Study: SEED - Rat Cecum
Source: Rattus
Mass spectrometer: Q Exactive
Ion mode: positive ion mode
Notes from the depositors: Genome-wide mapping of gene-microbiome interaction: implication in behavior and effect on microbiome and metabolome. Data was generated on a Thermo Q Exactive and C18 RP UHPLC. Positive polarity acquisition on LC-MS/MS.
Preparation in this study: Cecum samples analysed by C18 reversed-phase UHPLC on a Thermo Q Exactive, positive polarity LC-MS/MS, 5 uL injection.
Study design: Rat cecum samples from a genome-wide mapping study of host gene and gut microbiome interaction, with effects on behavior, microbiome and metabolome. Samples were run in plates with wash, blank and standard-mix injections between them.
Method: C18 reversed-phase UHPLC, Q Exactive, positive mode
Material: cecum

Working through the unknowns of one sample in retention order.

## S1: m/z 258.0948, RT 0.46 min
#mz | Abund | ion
57.0405 | 15 | 
70.0652 | 46 | C4H8N+
73.9663 | 17 | 
84.0443 | 19 | C4H6NO+
84.0806 | 106 | C5H10N+
86.0963 | 23 | C5H12N+
104.1070 | 226 | C5H14NO+
107.9064 | 17 | 
114.0921 | 21 | C6H12NO+
129.1022 | 22 | 
186.8952 | 20 | 
194.0804 | 19 | 
212.1264 | 18 | 
226.1161 | 19 | 
239.1004 | 24 | 
258.0938 | 999 | precursor
Annotation: Ion formula probably C9H17NNaO6+. Another ion of the same compound would help confirm this.

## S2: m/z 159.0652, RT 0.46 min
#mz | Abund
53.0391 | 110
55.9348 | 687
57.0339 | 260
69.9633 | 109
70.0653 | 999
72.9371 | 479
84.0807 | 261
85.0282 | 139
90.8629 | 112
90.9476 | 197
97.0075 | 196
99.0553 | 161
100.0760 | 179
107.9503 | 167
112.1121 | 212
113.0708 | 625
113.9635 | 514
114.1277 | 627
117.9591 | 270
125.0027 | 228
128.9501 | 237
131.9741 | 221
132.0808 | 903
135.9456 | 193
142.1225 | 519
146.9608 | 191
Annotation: Reads as inorganic or metal-containing ion. This scan alone may not settle the call.

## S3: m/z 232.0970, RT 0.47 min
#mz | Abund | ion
72.0808 | 38 | 
84.0809 | 34 | 
91.0542 | 113 | C7H7+
96.0442 | 589 | C5H6NO+
114.0660 | 412 | 
115.0696 | 34 | 
118.0861 | 35 | 
119.0489 | 96 | C8H7O+
137.0596 | 999 | C8H9O2+ loss of C5H5NO
138.0626 | 33 | 
232.0967 | 396 | precursor
Annotation: Ion formula probably C13H14NO3+.
Chance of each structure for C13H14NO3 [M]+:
  Oc1ccc[n+](CCc2ccc(O)c(O)c2)c1 (in silico) 18%
  none of these 82%

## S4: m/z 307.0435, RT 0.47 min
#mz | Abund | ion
70.0655 | 47 | C4H8N+
84.0811 | 183 | C5H10N+
86.0965 | 45 | 
90.0794 | 33 | 
110.0721 | 43 | 
121.0653 | 125 | C8H9O+
174.0385 | 999 | 
175.0014 | 135 | C5H4KN4O+
175.0226 | 131 | 
175.0422 | 69 | 
176.0434 | 60 | 
210.1505 | 33 | 
307.0442 | 53 | precursor
Annotation: Tentatively Inosine, O=c1nc[nH]c2c1ncn2C1OC(CO)C(O)C1O (C10H12N4O5, [M+K]+).

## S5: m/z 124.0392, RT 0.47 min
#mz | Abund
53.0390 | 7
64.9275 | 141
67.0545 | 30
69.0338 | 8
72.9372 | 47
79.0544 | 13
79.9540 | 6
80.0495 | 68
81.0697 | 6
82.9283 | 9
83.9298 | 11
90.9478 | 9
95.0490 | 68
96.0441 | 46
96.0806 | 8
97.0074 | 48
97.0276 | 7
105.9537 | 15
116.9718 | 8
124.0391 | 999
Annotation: Ion formula C6H6NO2+; adduct and structure open.

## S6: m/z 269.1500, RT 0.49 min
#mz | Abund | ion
55.0547 | 95 | C4H7+
69.0451 | 145 | C3H5N2+
70.0653 | 40 | C4H8N+
84.0808 | 85 | C5H10N+
86.0968 | 20 | C5H12N+
101.0597 | 115 | C5H9O2+
110.0711 | 49 | 
116.0699 | 26 | C5H10NO2+
136.0616 | 94 | 
137.0459 | 124 | 
151.0870 | 34 | C8H11N2O+
152.0703 | 42 | C8H10NO2+
169.0969 | 261 | C8H13N2O2+
199.1080 | 25 | C9H15N2O3+ loss of C4H6O
252.9785 | 22 | 
269.1489 | 999 | precursor
Annotation: Ion formula probably C13H21N2O4+. Another ion of the same compound would help confirm this.

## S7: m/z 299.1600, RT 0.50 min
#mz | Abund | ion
55.0547 | 55 | C4H7+
69.0955 | 48 | 
72.0810 | 61 | C4H10N+
84.0808 | 235 | C5H10N+
86.0965 | 68 | C5H12N+
89.9861 | 51 | 
97.0754 | 51 | C5H9N2+
100.9857 | 63 | 
101.0595 | 84 | C5H9O2+
110.0709 | 60 | 
114.0662 | 56 | 
124.0758 | 56 | C7H10NO+
127.9380 | 54 | 
129.1021 | 60 | C6H13N2O+
136.0617 | 215 | 
138.1667 | 64 | 
163.0865 | 63 | C9H11N2O+
180.9272 | 55 | 
181.0972 | 110 | C9H13N2O2+
224.7792 | 61 | 
269.9879 | 68 | 
299.1598 | 999 | precursor
Annotation: Ion formula C14H23N2O5+; adduct and structure open. This scan alone may not settle the call.

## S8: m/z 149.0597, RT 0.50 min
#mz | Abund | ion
71.9297 | 40 | 
79.0543 | 487 | C6H7+ loss of C3H2O2
84.0447 | 119 | 
89.9399 | 139 | 
90.9031 | 140 | 
93.0698 | 213 | C7H9+ loss of C2O2
102.0552 | 44 | 
103.0541 | 999 | C8H7+ loss of CH2O2
104.0578 | 31 | 
105.9628 | 155 | 
107.0491 | 531 | C7H7O+ loss of C2H2O
107.9503 | 228 | 
120.0808 | 39 | 
121.0288 | 75 | C7H5O2+ loss of C2H4
121.0646 | 173 | C8H9O+ loss of CO
122.0193 | 43 | 
125.9608 | 251 | 
130.9661 | 273 | 
131.0494 | 82 | C9H7O+ loss of H2O
131.9297 | 32 | 
149.0597 | 225 | precursor
Annotation: C9H9O2+; most likely C9H8O2 as [M+H]+. No structure assigned.

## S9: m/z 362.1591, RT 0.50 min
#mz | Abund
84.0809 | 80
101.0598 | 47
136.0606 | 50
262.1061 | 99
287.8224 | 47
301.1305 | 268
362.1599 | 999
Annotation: Tentative formulas, best first: C19H24NO6+ 0.87. Assuming C19H24NO6+: peaks explained: 262.1061 C14H16NO4+, 136.0606 C4H10NO4+, 101.0598 C5H9O2+, 84.0809 C5H10N+.

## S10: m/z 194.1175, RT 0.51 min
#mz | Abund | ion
58.0655 | 183 | C3H8N+
96.0449 | 18 | 
135.0438 | 578 | C8H7O2+ loss of C3H9N
149.0594 | 30 | C9H9O2+ loss of C2H7N
166.0721 | 249 | 
167.0556 | 57 | 
188.9242 | 50 | 
194.1172 | 999 | precursor
Annotation: Tentatively (4-carboxyphenyl)methyl-trimethylazanium, C[N+](C)(C)Cc1ccc(C(=O)O)cc1 (C11H16NO2, [M]+).
Chance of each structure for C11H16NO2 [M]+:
  (4-carboxyphenyl)methyl-trimethylazanium, C[N+](C)(C)Cc1ccc(C(=O)O)cc1 54%
  (3-carboxyphenyl)methyl-trimethylazanium, C[N+](C)(C)Cc1cccc(C(=O)O)c1 6%
  none of these 40%

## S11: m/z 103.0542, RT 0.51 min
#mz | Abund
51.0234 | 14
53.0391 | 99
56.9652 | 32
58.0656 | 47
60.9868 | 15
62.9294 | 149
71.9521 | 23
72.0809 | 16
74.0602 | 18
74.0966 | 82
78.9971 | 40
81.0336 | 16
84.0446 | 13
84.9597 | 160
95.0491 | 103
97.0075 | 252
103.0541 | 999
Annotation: Ion formula C8H7+; adduct and structure open. This scan alone may not settle the call.

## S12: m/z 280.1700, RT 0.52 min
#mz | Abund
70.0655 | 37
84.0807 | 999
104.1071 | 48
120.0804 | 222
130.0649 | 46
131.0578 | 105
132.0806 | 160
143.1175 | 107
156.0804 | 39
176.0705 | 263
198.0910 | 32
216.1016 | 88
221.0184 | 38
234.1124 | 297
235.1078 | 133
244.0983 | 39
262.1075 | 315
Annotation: Fragments with one fitting formula: 143.1175 C7H15N2O+, 132.0806 C9H10N+, 120.0804 C8H10N+, 84.0807 C5H10N+.

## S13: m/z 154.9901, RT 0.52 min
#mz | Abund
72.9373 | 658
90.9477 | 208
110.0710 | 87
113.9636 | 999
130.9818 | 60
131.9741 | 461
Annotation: Reads as inorganic or metal-containing ion.

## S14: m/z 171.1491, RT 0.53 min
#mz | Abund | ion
55.0547 | 61 | C4H7+
72.0446 | 546 | C3H6NO+ loss of C6H13N
72.0810 | 86 | C4H10N+ loss of C5H9NO
83.0856 | 220 | C6H11+ loss of C3H8N2O
86.0963 | 98 | C5H12N+ loss of C4H7NO
89.0708 | 795 | C3H9N2O+ loss of C6H10
89.9396 | 50 | 
90.9474 | 46 | 
107.9505 | 47 | 
109.9585 | 40 | 
125.9608 | 91 | 
126.0552 | 55 | 
130.9575 | 55 | 
130.9662 | 237 | 
143.1172 | 78 | C7H15N2O+ loss of C2H4
148.9773 | 563 | 
149.0125 | 45 | 
171.1488 | 999 | precursor
Annotation: Tentatively 3-Cyclohexyl-1,1-dimethylurea, CN(C)C(=O)NC1CCCCC1 (C9H18N2O, [M+H]+).
Chance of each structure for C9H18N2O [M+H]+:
  3-Cyclohexyl-1,1-dimethylurea, CN(C)C(=O)NC1CCCCC1 58%
  none of these 42%

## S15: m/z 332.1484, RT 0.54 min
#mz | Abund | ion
55.0547 | 49 | C4H7+
60.9184 | 38 | 
84.0809 | 69 | C5H10N+
86.0965 | 56 | C5H12N+
116.1228 | 45 | 
163.9135 | 50 | 
201.0782 | 54 | C12H11NO2+•
232.0967 | 197 | C13H14NO3+
307.0732 | 49 | 
332.1485 | 999 | precursor
Annotation: Ion formula probably C18H22NO5+.
